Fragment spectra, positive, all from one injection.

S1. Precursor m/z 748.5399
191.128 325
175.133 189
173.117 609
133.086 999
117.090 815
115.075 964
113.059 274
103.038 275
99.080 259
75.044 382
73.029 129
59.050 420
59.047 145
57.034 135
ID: Ion C36H78NO14+, likely [M+NH4]+ of C36H74O14; structure open. (p = 0.77). tR 8.1 min.
Annotated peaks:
- 191.128: C9H19O4+
- 175.133: C9H19O3+
- 173.117: C9H17O3+
- 133.086: C6H13O3+
- 117.090: C6H13O2+
- 115.075: C6H11O2+
- 113.059: C6H9O2+
- 103.038: C4H7O3+
- 99.080: C6H11O+
- 75.044: C3H7O2+
- 73.029: C3H5O2+
- 59.050: C3H7O+
- 57.034: C3H5O+

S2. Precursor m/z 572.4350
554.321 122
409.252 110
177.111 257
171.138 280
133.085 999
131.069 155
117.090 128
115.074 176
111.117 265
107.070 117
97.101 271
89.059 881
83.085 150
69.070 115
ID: Ion C28H62NO10+, likely [M+NH4]+ of C28H58O10; structure open. (p = 0.94). tR 8.1 min.
Annotated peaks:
- 177.111: C8H17O4+
- 171.138: C10H19O2+
- 133.085: C6H13O3+
- 131.069: C6H11O3+
- 117.090: C6H13O2+
- 115.074: C6H11O2+
- 111.117: C8H15+
- 107.070: C4H11O3+
- 97.101: C7H13+
- 89.059: C4H9O2+
- 83.085: C6H11+
- 69.070: C5H9+
Structure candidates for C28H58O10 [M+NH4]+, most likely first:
- CCCCCCCCCCC(O)COCCOCCOCCOCCOCCOCCOCCOCCO (0.19)
- OCCCCCCCCCCCCOCCOCCOCCOCCOCCOCCOCCOCCO (in silico) (0.11)
- something else (0.70)

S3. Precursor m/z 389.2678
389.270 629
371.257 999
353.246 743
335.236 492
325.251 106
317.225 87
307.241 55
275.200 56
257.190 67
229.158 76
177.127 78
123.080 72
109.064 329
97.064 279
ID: Tentatively 12beta-Hydroxy-3-oxochol-4-en-24-oic Acid, CC(CCC(=O)O)C1CCC2C3CCC4=CC(=O)CCC4(C)C3CC(O)C12C or a related isomer (C24H36O4, [M+H]+). Class: Steroids and steroid derivatives. (p = 0.51). tR 8.2 min.
Annotated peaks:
- 389.270: C24H37O4+ (precursor)
- 371.257: C24H35O3+ (H2O lost)
- 353.246: C24H33O2+ (2 H2O lost)
- 335.236: C24H31O+ (3 H2O lost)
- 325.251: C23H33O+ (CH2O2 + H2O lost)
- 317.225: C24H29+ (H8O4 lost)
- 307.241: C23H31+ (CH6O4 lost)
- 275.200: C18H27O2+ (C6H10O2 lost)
- 257.190: C18H25O+ (C6H12O3 lost)
- 229.158: C16H21O+ (C8H16O3 lost)
- 177.127: C12H17O+
- 123.080: C8H11O+
- 109.064: C7H9O+
- 97.064: C6H9O+
Structure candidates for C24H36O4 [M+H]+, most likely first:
- 12beta-Hydroxy-3-oxochol-4-en-24-oic Acid, CC(CCC(=O)O)C1CCC2C3CCC4=CC(=O)CCC4(C)C3CC(O)C12C (0.34)
- 6beta-Hydroxy-3-oxochol-4-en-24-oic Acid, CC(CCC(=O)O)C1CCC2C3CC(O)C4=CC(=O)CCC4(C)C3CCC12C (0.05)
- something else (0.61)

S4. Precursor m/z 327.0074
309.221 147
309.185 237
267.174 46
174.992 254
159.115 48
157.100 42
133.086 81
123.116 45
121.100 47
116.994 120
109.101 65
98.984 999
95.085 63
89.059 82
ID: Ion C9H19Cl3O4P+, likely [M+H]+ of C9H18Cl3O4P; structure open. Class: Organic phosphoric acids and derivatives. (p = 0.77). tR 8.2 min.
Annotated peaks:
- 123.116: C9H15+
- 121.100: C9H13+
- 109.101: C8H13+
- 95.085: C7H11+

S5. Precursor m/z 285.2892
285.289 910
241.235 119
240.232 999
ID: Ion C17H37N2O+, likely [M+H]+ of C17H36N2O; structure open. (p = 0.89). tR 8.2 min.
Annotated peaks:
- 285.289: C17H37N2O+ (precursor)
- 240.232: C15H30NO+ (C2H7N lost)
Structure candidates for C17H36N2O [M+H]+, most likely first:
- N-[3-(Dimethylamino)propyl]dodecanamide, CCCCCCCCCCCC(=O)NCCCN(C)C (0.47)
- N-[2-(dimethylamino)ethyl]tridecanamide, CCCCCCCCCCCCC(=O)NCCN(C)C (0.06)
- N-[3-(ethylamino)propyl]dodecanamide, CCCCCCCCCCCC(=O)NCCCNCC (0.05)
- something else (0.42)

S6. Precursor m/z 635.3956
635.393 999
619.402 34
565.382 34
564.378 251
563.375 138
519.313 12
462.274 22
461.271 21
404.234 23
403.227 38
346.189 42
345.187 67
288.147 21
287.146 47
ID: Composition C30H60NaO12+; not identified further. Another ion of the same compound would help confirm this. tR 8.2 min.

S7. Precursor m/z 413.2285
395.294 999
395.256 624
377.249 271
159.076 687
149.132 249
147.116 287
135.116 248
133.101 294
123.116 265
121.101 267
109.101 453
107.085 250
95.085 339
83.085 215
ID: Ion C18H38O8P+, likely [M+H]+ of C18H37O8P; structure open. Class: Organic phosphoric acids and derivatives. Another ion of the same compound would help confirm this. (p = 0.80). tR 8.4 min.
Annotated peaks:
- 149.132: C11H17+
- 147.116: C11H15+
- 135.116: C10H15+
- 133.101: C10H13+
- 123.116: C9H15+
- 121.101: C9H13+
- 109.101: C8H13+
- 107.085: C8H11+
- 95.085: C7H11+
- 83.085: C6H11+

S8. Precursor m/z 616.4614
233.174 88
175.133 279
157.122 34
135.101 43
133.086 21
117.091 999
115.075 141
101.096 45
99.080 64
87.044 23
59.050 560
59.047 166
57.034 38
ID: Tentatively PPG (10), CC(O)COC(C)COC(C)COC(C)COC(C)COC(C)COC(C)COC(C)COC(C)COC(C)CO (C30H62O11, [M+NH4]+). Class: Organooxygen compounds. (p = 0.65). tR 8.4 min.
Annotated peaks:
- 233.174: C12H25O4+
- 175.133: C9H19O3+
- 135.101: C6H15O3+
- 117.091: C6H13O2+
- 115.075: C6H11O2+
- 101.096: C6H13O+
- 99.080: C6H11O+
- 59.050: C3H7O+
Structure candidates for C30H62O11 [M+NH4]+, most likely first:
- PPG (10), CC(O)COC(C)COC(C)COC(C)COC(C)COC(C)COC(C)COC(C)COC(C)COC(C)CO (0.65)
- CC(O)COC(C)COC(C)COC(C)COC(C)COCC(C)OCC(C)OCC(C)OCC(C)OCC(C)O (0.07)
- something else (0.28)

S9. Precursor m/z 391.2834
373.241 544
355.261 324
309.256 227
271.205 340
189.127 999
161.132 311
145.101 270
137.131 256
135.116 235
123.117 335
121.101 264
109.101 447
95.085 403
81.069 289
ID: Ion C24H39O4+, likely [M+H]+ of C24H38O4; structure open. (p = 0.72). tR 8.4 min.
Annotated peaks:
- 355.261: C24H35O2+ (2 H2O lost)
- 309.256: C23H33+ (CH6O4 lost)
- 271.205: C19H27O+ (C5H12O3 lost)
- 189.127: C13H17O+
- 161.132: C12H17+
- 145.101: C11H13+
- 137.131: C10H17+
- 135.116: C10H15+
- 123.117: C9H15+
- 121.101: C9H13+
- 109.101: C8H13+
- 95.085: C7H11+
- 81.069: C6H9+

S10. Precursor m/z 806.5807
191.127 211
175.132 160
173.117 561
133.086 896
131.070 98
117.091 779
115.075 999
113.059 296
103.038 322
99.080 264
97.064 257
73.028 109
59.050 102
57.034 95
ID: Ion C39H84NO15+, likely [M+NH4]+ of C39H80O15; structure open. (p = 0.73). tR 8.5 min.
Annotated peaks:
- 191.127: C9H19O4+
- 175.132: C9H19O3+
- 173.117: C9H17O3+
- 133.086: C6H13O3+
- 131.070: C6H11O3+
- 117.091: C6H13O2+
- 115.075: C6H11O2+
- 113.059: C6H9O2+
- 103.038: C4H7O3+
- 99.080: C6H11O+
- 97.064: C6H9O+
- 73.028: C3H5O2+
- 59.050: C3H7O+
- 57.034: C3H5O+

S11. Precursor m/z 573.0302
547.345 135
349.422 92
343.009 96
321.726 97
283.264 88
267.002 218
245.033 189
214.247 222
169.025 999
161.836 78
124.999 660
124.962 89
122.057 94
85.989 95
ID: Formula candidates: C23H20NaO12P2+ 0.10. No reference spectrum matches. tR 8.5 min.

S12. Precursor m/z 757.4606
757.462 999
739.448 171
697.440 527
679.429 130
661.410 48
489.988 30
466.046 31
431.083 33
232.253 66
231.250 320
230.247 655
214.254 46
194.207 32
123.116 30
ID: Tentative composition C42H65N2O10+. A better scan would help confirm this. (p = 0.81). tR 8.6 min.
Annotated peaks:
- 757.462: C42H65N2O10+ (precursor)
- 739.448: C42H63N2O9+ (H2O lost)
- 697.440: C40H61N2O8+ (C2H4O2 lost)
- 679.429: C40H59N2O7+ (C2H6O3 lost)
- 230.247: C14H32NO+
- 123.116: C9H15+

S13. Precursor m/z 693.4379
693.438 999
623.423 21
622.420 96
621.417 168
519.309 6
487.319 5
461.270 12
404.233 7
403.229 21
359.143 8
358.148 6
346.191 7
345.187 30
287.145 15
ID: Ion C33H66NaO13+, likely [M+Na]+ of C33H66O13; structure open. Another ion of the same compound would help confirm this. (p = 0.88). tR 8.6 min.
Annotated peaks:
- 693.438: C33H66NaO13+ (precursor)
- 621.417: C30H62NaO11+ (C3H4O2 lost)
- 461.270: C21H42NaO9+
- 403.229: C18H36NaO8+
- 345.187: C15H30NaO7+
- 287.145: C12H24NaO6+

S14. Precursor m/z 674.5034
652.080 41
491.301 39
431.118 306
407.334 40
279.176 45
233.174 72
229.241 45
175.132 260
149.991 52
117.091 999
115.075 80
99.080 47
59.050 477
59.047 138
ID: [M+NH4]+ of C33H68O12, probably PPG (11), CC(O)COC(C)COC(C)COC(C)COC(C)COC(C)COC(C)COC(C)COC(C)COC(C)COC(C)CO. Class: Organooxygen compounds. (p = 0.85). tR 8.7 min.
Annotated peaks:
- 407.334: C22H47O6+
- 233.174: C12H25O4+
- 175.132: C9H19O3+
- 117.091: C6H13O2+
- 115.075: C6H11O2+
- 99.080: C6H11O+
- 59.050: C3H7O+
Structure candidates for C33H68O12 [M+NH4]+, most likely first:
- PPG (11), CC(O)COC(C)COC(C)COC(C)COC(C)COC(C)COC(C)COC(C)COC(C)COC(C)COC(C)CO (0.85)
- something else (0.15)

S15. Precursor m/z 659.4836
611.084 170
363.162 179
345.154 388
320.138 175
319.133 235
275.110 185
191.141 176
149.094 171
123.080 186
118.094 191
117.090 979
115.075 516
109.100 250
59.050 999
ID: Tentative composition C33H69O12+. What was isolated is the M+2 isotope of that ion. tR 8.7 min.

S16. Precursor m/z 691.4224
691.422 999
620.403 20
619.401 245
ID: Ion C33H64NaO13+, likely [M+Na]+ of C33H64O13; structure open. Another ion of the same compound would help confirm this. (p = 0.78). tR 8.8 min.
Annotated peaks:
- 691.422: C33H64NaO13+ (precursor)
- 619.401: C30H60NaO11+ (C3H4O2 lost)

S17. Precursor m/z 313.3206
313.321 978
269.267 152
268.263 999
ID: Tentatively N-[3-(dimethylamino)propyl]tetradecanamide, CCCCCCCCCCCCCC(=O)NCCCN(C)C or a related isomer (C19H40N2O, [M+H]+). (p = 0.68). tR 8.8 min.
Annotated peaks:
- 313.321: C19H41N2O+ (precursor)
- 268.263: C17H34NO+ (C2H7N lost)
Structure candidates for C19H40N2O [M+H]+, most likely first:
- N-[3-(dimethylamino)propyl]tetradecanamide, CCCCCCCCCCCCCC(=O)NCCCN(C)C (0.68)
- something else (0.32)

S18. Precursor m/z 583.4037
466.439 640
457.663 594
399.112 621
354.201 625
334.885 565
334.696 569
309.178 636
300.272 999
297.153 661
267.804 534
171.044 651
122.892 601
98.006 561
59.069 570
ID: Tentative composition C29H59O11+. Another ion of the same compound would help confirm this. tR 9.0 min.

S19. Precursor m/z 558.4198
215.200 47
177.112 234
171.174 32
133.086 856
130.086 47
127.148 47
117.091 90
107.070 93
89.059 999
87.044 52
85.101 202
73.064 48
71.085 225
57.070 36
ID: Tentatively CCCCCCCCCOCCOCCOCCOCCOCCOCCOCCOCCOCCO (C27H56O10, [M+NH4]+). Class: Organooxygen compounds. (p = 0.54). tR 9.1 min.
Annotated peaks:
- 215.200: C13H27O2+
- 177.112: C8H17O4+
- 133.086: C6H13O3+
- 127.148: C9H19+
- 117.091: C6H13O2+
- 107.070: C4H11O3+
- 89.059: C4H9O2+
- 87.044: C4H7O2+
- 85.101: C6H13+
- 73.064: C4H9O+
- 71.085: C5H11+
Structure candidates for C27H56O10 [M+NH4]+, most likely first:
- CCCCCCCCCOCCOCCOCCOCCOCCOCCOCCOCCOCCO (0.54)
- something else (0.46)

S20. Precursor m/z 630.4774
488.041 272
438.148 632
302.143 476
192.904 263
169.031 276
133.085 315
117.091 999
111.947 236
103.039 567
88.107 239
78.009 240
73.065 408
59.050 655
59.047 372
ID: Fragments with one fitting formula: 133.085 C6H13O3+, 117.091 C6H13O2+, 103.039 C4H7O3+, 73.065 C4H9O+. Often a marker: 133.085 (polyethylene glycol unit); isomers are possible. No confident formula. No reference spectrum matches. tR 9.1 min.

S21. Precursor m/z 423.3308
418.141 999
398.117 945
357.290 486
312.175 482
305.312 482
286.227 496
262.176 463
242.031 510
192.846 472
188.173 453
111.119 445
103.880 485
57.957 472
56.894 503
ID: Composition C22H47O7+; not identified further. A better scan would help confirm this. tR 9.2 min.

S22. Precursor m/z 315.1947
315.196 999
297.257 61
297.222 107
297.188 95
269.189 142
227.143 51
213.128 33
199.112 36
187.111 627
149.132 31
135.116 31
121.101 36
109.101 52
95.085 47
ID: Tentatively CC(C)c1ccc2c(c1)C(=O)CC1C(C)(C(=O)O)CCCC21C or a related isomer (C20H26O3, [M+H]+). Class: Prenol lipids. (p = 0.57). tR 9.2 min.
Annotated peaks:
- 315.196: C20H27O3+ (precursor)
- 269.189: C19H25O+ (CH2O2 lost)
- 227.143: C16H19O+ (C4H8O2 lost)
- 199.112: C14H15O+ (C6H12O2 lost)
- 187.111: C13H15O+ (C7H12O2 lost)
- 149.132: C11H17+ (C9H10O3 lost)
- 135.116: C10H15+ (C10H12O3 lost)
- 121.101: C9H13+ (C11H14O3 lost)
- 109.101: C8H13+
- 95.085: C7H11+
Structure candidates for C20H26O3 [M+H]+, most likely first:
- CC(C)c1ccc2c(c1)C(=O)CC1C(C)(C(=O)O)CCCC21C (0.46)
- CC(C)c1ccc2c(c1)C(=O)CC1C(C)(OC=O)CCCC21C (0.08)
- 12-Oxograndiflorenic acid, C=C1CC23CCC4C(C)(C(=O)O)CCCC4(C)C2=CC(=O)C1C3 (0.06)
- CC(C)c1ccc2c(c1)CC(=O)C1C(C)(C(=O)O)CCCC21C (0.05)
- CC(C)c1ccc2c(c1)C(=O)CC1(C)C(C(=O)O)CCCC21C (0.04)
- something else (0.31)

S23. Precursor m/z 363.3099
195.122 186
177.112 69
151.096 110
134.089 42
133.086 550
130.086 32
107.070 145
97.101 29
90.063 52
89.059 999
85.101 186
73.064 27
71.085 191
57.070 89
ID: Tentatively 3,6,9,12-Tetraoxatetracosan-1-ol, CCCCCCCCCCCCOCCOCCOCCOCCO or a related isomer (C20H42O5, [M+H]+). Class: Organooxygen compounds. (p = 0.56). tR 9.2 min.
Annotated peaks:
- 195.122: C8H19O5+ (C12H24 lost)
- 151.096: C6H15O4+
- 107.070: C4H11O3+
- 85.101: C6H13+
- 71.085: C5H11+
- 57.070: C4H9+
Structure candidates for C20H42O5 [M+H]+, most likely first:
- 3,6,9,12-Tetraoxatetracosan-1-ol, CCCCCCCCCCCCOCCOCCOCCOCCO (0.56)
- something else (0.44)

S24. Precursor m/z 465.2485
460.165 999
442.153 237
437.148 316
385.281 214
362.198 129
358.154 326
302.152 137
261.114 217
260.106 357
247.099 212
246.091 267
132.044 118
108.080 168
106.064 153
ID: Losses from the precursor: HPO3 to 385.281. Fragments with one fitting formula: 108.080 C7H10N+, 106.064 C7H8N+. No confident formula. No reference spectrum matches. tR 9.2 min.

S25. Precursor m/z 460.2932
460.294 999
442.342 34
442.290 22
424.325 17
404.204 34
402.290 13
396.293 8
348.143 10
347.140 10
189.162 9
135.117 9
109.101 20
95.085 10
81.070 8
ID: Tentative composition C20H46NO8S+. This spectrum alone may not be enough to confirm it. tR 9.2 min.

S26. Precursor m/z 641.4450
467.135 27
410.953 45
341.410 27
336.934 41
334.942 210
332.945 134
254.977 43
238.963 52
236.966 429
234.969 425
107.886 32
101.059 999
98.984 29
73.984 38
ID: Tentative composition C32H65O12+. Another ion of the same compound would help confirm this. tR 9.2 min.

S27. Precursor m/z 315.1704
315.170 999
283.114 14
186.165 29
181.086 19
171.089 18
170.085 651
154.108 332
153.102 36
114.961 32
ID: Fragments with one fitting formula: 154.108 C6H12N5+, 153.102 C8H13N2O+. No confident formula. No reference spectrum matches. tR 9.3 min.

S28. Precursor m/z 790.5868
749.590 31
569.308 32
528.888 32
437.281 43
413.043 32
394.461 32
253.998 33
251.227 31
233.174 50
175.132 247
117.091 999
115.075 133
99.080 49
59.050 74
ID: [M+NH4]+ of C39H80O14, probably CC(O)COC(C)COC(C)COC(C)COC(C)COC(C)COC(C)COC(C)COC(C)COC(C)COC(C)COC(C)COC(C)CO. Class: Organooxygen compounds. (p = 0.73). tR 9.3 min.
Annotated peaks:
- 233.174: C12H25O4+
- 175.132: C9H19O3+
- 117.091: C6H13O2+
- 115.075: C6H11O2+
- 99.080: C6H11O+
- 59.050: C3H7O+
Structure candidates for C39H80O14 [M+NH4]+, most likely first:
- CC(O)COC(C)COC(C)COC(C)COC(C)COC(C)COC(C)COC(C)COC(C)COC(C)COC(C)COC(C)COC(C)CO (0.73)
- something else (0.27)

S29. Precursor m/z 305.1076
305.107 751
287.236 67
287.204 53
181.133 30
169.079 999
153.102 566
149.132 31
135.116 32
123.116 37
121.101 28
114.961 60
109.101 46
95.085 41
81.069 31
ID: [M+H]+ of C12H21N2O3PS, probably diazinon, CCOP(=S)(OCC)Oc1cc(C)nc(C(C)C)n1. Class: Carboxylic acids and derivatives. (p = 0.90). tR 9.3 min.
Annotated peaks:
- 305.107: C12H22N2O3PS+ (precursor)
- 169.079: C8H13N2S+ (C4H9O3P lost)
- 114.961: H4O3PS+ (C12H18N2 lost)
- 109.101: C8H13+ (C4H9N2O3PS lost)
- 95.085: C7H11+
Structure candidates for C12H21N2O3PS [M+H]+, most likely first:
- diazinon, CCOP(=S)(OCC)Oc1cc(C)nc(C(C)C)n1 (0.90)
- something else (0.10)

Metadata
Source given for the study: environmental samples
Mass spectrometer: LTQ Orbitrap Elite
Study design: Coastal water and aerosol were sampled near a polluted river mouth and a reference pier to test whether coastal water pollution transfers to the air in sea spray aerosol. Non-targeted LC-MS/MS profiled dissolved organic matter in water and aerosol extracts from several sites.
Site: Imperial Beach
Setting: coastal air
Method: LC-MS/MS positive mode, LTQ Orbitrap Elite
Material: aerosol
Latitude and longitude as deposited: 32.58 N, 117.13 W
Study: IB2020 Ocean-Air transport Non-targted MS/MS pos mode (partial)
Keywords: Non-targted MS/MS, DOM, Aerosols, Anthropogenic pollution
